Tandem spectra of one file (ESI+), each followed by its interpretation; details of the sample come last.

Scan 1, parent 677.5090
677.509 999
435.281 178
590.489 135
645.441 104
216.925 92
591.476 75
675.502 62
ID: The ion is C37H70N2NaO7+. A better scan would help confirm this. Elutes at 602 s.

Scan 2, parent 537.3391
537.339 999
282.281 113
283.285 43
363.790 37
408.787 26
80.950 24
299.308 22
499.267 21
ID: Tentative composition C28H50NaO8+. Another ion of the same compound would help confirm this. Elutes at 625 s.

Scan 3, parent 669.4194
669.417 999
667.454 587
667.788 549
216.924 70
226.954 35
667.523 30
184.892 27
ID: The ion is C34H62NaO11+. Another ion of the same compound would help confirm this. Elutes at 627 s.

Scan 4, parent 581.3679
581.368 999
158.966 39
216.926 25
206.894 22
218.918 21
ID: Tentative composition C30H54NaO9+. Another ion of the same compound would help confirm this. Elutes at 635 s.

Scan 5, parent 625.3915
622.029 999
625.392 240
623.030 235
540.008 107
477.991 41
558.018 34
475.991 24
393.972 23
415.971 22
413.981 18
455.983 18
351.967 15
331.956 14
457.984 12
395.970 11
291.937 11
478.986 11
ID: The ion is C32H58NaO10+. Another ion of the same compound would help confirm this. Much of the strong signal is not assigned to this ion. Elutes at 640 s.

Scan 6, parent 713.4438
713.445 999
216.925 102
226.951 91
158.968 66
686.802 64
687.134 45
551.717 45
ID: Tentative composition C36H66NaO12+. Another ion of the same compound would help confirm this. Elutes at 643 s.

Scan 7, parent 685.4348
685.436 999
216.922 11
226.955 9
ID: The ion is C42H63NaO4P+. Another ion of the same compound would help confirm this. Elutes at 651 s.

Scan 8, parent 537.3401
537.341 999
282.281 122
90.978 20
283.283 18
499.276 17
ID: The ion is C28H50NaO8+. Another ion of the same compound would help confirm this. Elutes at 660 s.

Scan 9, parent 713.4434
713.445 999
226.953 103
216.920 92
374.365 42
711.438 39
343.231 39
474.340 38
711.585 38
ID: Tentative composition C36H66NaO12+. Another ion of the same compound would help confirm this. Elutes at 667 s.

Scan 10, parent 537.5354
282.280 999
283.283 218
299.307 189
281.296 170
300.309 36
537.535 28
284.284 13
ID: [M+H]+ of C34H68N2O2; a weak lead is N-[2-(hexadecanoylamino)ethyl]hexadecanamide, CCCCCCCCCCCCCCCC(=O)NCCNC(=O)CCCCCCCCCCCCCCC or something close to it. Likely class: Fatty Acyls. Estimated probability 0.68. Elutes at 681 s.
Structure candidates for C34H68N2O2 [M+H]+, most likely first: N-[2-(hexadecanoylamino)ethyl]hexadecanamide, CCCCCCCCCCCCCCCC(=O)NCCNC(=O)CCCCCCCCCCCCCCC 0.68 | not listed 0.32
Peaks: 537.535: C34H69N2O2+ (precursor) | 299.307: C18H39N2O+ | 282.280: C18H36NO+ | 281.296: C18H37N2+

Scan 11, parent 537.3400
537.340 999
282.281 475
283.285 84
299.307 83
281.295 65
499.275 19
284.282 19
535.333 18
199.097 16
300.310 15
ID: The ion is C28H50NaO8+. Another ion of the same compound would help confirm this. Elutes at 692 s.

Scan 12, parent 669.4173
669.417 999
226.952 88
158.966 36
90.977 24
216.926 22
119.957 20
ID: The ion is C34H62NaO11+. Another ion of the same compound would help confirm this. Elutes at 702 s.

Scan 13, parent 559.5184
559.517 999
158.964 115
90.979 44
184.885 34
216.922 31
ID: Likely inorganic or metal-containing ion. A better scan would help confirm this. Estimated probability 0.78. Elutes at 707 s.

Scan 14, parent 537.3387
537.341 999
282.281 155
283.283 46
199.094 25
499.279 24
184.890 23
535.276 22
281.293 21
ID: Tentative composition C28H50NaO8+. Another ion of the same compound would help confirm this. Elutes at 714 s.

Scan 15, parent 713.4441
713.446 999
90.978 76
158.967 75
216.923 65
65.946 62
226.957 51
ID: The ion is C36H66NaO12+. Another ion of the same compound would help confirm this. Elutes at 717 s.

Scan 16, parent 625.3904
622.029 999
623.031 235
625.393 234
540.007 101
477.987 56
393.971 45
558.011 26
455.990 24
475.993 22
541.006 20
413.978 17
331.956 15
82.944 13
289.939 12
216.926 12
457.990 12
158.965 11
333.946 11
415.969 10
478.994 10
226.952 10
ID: The ion is C32H58NaO10+. Another ion of the same compound would help confirm this. Much of the strong signal is not assigned to this ion. Elutes at 724 s.

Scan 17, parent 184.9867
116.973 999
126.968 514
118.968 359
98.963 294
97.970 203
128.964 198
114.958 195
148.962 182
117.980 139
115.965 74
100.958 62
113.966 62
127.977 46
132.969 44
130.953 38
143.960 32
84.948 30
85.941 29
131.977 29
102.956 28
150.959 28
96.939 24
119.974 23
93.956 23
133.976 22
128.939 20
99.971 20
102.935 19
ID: Likely inorganic or metal-containing ion. Estimated probability 0.80. Elutes at 733 s.

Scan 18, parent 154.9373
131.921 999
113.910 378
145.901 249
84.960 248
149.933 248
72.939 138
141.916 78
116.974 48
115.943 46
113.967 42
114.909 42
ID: Likely inorganic or metal-containing ion. Estimated probability 0.80. Elutes at 737 s.

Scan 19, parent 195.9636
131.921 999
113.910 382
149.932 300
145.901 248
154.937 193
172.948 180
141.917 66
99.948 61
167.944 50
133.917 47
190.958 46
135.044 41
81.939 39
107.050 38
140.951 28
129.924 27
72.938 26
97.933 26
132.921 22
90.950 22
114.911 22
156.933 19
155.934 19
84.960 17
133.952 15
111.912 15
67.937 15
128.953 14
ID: Likely inorganic or metal-containing ion. Estimated probability 0.80. Elutes at 739 s.

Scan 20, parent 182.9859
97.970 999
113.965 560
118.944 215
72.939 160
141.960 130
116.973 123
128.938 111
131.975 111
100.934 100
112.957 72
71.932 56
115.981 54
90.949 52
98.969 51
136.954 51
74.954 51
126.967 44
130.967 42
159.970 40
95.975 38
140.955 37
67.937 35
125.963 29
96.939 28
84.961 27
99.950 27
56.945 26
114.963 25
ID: Likely inorganic or metal-containing ion. Estimated probability 0.80. Elutes at 741 s.

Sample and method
Source: Homo sapiens
Mass spectrometer: maXis
Study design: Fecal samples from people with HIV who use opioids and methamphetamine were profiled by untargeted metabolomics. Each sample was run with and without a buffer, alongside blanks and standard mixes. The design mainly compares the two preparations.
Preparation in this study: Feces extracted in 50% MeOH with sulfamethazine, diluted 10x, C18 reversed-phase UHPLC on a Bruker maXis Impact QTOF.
Method: C18 RP-UHPLC, Bruker maXis Impact
Material: feces
Extract: 50% methanol
Treatment: with buffer
Clinical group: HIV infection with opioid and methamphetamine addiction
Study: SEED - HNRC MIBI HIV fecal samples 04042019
